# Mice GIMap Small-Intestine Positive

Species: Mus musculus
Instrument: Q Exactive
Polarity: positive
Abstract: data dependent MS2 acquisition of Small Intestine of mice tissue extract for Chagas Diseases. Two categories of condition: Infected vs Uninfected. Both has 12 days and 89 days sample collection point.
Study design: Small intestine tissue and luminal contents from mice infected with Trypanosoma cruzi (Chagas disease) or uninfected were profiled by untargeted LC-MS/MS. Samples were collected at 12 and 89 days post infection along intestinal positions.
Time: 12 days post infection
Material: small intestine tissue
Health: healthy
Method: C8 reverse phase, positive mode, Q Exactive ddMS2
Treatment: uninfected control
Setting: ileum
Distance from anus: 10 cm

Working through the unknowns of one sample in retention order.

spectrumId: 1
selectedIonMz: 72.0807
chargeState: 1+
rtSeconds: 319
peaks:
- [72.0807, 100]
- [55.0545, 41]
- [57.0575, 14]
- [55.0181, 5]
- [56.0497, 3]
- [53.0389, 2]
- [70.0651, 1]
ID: The ion is C4H10N+. (p = 1.00).
Assigned peaks: 55.0545 C4H7+ (loss of NH3) | 56.0497 C3H6N+ (loss of CH4) | 72.0807 precursor

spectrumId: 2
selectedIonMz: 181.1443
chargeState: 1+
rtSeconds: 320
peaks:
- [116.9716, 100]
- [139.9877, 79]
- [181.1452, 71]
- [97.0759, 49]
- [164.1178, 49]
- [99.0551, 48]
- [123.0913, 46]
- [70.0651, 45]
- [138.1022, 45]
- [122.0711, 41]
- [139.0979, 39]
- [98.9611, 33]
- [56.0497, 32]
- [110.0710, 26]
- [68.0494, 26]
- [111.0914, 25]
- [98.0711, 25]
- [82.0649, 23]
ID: Tentative composition C9H17N4+. (p = 0.54).
Assigned peaks: 56.0497 C3H6N+ (loss of C6H11N3) | 68.0494 C4H6N+ (loss of C5H11N3) | 70.0651 C4H8N+ (loss of C5H9N3) | 82.0649 C5H8N+ (loss of C4H9N3) | 97.0759 C5H9N2+ (loss of C4H8N2) | 98.0711 C4H8N3+ (loss of C5H9N) | 110.0710 C5H8N3+ (loss of C4H9N) | 111.0914 C6H11N2+ (loss of C3H6N2) | 122.0711 C6H8N3+ (loss of C3H9N) | 123.0913 C7H11N2+ (loss of C2H6N2) | 138.1022 C7H12N3+ (loss of C2H5N) | 139.0979 C6H11N4+ (loss of C3H6) | 164.1178 C9H14N3+ (loss of NH3) | 181.1452 precursor

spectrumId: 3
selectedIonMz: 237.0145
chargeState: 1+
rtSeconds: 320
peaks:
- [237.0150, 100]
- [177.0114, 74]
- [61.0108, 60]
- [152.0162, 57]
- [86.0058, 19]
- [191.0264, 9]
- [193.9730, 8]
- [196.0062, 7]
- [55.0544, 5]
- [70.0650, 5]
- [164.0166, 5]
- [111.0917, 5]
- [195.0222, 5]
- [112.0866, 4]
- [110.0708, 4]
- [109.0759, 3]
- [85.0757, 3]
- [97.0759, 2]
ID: Tentatively 2-(4,5-dihydro-1,3-thiazol-2-yl)-1,3-benzothiazol-6-ol, Oc1ccc2nc(C3=NCCS3)sc2c1 (C10H8N2OS2, [M+H]+). (p = 0.52).
Assigned peaks: 61.0108 C2H5S+ (loss of C8H4N2OS) | 86.0058 C3H4NS+ (loss of C7H5NOS) | 152.0162 C7H6NOS+ (loss of C3H3NS) | 164.0166 C8H6NOS+ (loss of C2H3NS) | 177.0114 C8H5N2OS+ (loss of C2H4S) | 191.0264 C9H7N2OS+ (loss of CH2S) | 237.0150 precursor
Ranked candidates for C10H8N2OS2 [M+H]+: 0.52 2-(4,5-dihydro-1,3-thiazol-2-yl)-1,3-benzothiazol-6-ol, Oc1ccc2nc(C3=NCCS3)sc2c1 | 0.48 not listed

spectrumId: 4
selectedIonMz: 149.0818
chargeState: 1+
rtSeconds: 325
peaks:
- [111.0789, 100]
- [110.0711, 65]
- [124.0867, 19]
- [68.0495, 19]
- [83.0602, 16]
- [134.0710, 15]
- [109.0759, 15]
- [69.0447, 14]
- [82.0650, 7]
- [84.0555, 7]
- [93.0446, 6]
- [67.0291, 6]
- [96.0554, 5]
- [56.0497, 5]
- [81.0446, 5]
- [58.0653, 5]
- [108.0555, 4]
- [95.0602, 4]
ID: Tentative composition C7H9N4+.

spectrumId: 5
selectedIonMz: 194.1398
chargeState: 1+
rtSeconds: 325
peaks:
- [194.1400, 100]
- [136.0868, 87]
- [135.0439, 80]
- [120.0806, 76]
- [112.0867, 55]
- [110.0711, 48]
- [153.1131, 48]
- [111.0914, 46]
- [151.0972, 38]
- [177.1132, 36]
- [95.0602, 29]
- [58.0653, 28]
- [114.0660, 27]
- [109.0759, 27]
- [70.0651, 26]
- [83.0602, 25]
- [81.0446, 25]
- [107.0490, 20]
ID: Tentative composition C9H16N5+. (p = 0.71).
Assigned peaks: 58.0653 C3H8N+ (loss of C6H8N4) | 70.0651 C4H8N+ (loss of C5H8N4) | 81.0446 C4H5N2+ (loss of C5H11N3) | 83.0602 C4H7N2+ (loss of C5H9N3) | 95.0602 C5H7N2+ (loss of C4H9N3) | 109.0759 C6H9N2+ (loss of C3H7N3) | 110.0711 C5H8N3+ (loss of C4H8N2) | 111.0914 C6H11N2+ (loss of C3H5N3) | 112.0867 C5H10N3+ (loss of C4H6N2) | 136.0868 C7H10N3+ (loss of C2H6N2) | 151.0972 C7H11N4+ (loss of C2H5N) | 153.1131 C7H13N4+ (loss of C2H3N) | 194.1400 precursor

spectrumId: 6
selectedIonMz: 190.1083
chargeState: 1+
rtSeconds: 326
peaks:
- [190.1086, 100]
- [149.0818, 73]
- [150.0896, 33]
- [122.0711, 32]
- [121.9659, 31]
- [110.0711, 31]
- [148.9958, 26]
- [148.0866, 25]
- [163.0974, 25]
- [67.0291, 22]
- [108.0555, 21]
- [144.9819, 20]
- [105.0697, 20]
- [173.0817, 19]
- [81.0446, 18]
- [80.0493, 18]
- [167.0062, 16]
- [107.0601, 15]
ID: The ion is C9H12N5+. A better scan would help confirm this. (p = 0.97).
Assigned peaks: 67.0291 C3H3N2+ (loss of C6H9N3) | 80.0493 C5H6N+ (loss of C4H6N4) | 81.0446 C4H5N2+ (loss of C5H7N3) | 107.0601 C6H7N2+ (loss of C3H5N3) | 108.0555 C5H6N3+ (loss of C4H6N2) | 110.0711 C5H8N3+ (loss of C4H4N2) | 122.0711 C6H8N3+ (loss of C3H4N2) | 148.0866 C8H10N3+ (loss of CH2N2) | 149.0818 C7H9N4+ (loss of C2H3N) | 150.0896 C7H10N4+• | 163.0974 C8H11N4+ (loss of HCN) | 173.0817 C9H9N4+ (loss of NH3) | 190.1086 precursor

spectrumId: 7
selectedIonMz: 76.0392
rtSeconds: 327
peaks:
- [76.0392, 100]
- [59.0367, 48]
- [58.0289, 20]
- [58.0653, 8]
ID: Ion C2H6NO2+, likely [M+H]+ of C2H5NO2; structure open. (p = 0.99).
Assigned peaks: 58.0289 C2H4NO+ (loss of H2O) | 76.0392 precursor
Ranked candidates for C2H5NO2 [M+H]+: 0.22 aci-nitroethane, CC=[N+]([O-])O | 0.11 Acetohydroxamic acid, CC(=O)NO | 0.04 N-hydroxy-N-methylformamide, CN(O)C=O | 0.03 N-methoxymethanimine oxide, C=[N+]([O-])OC | 0.60 not listed

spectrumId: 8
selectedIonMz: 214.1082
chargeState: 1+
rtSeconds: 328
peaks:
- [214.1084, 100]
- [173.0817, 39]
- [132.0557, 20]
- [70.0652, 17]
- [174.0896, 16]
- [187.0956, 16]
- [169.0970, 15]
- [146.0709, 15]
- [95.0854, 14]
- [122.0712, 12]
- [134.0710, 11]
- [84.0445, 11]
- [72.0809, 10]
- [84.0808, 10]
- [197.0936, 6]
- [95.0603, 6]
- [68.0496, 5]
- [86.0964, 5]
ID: Tentative composition C11H12N5+. (p = 0.84).
Assigned peaks: 68.0496 C4H6N+ (loss of C7H6N4) | 70.0652 C4H8N+ (loss of C7H4N4) | 95.0603 C5H7N2+ (loss of C6H5N3) | 122.0712 C6H8N3+ (loss of C5H4N2) | 132.0557 C7H6N3+ (loss of C4H6N2) | 134.0710 C7H8N3+ (loss of C4H4N2) | 146.0709 C8H8N3+ (loss of C3H4N2) | 173.0817 C9H9N4+ (loss of C2H3N) | 174.0896 C9H10N4+• | 214.1084 precursor
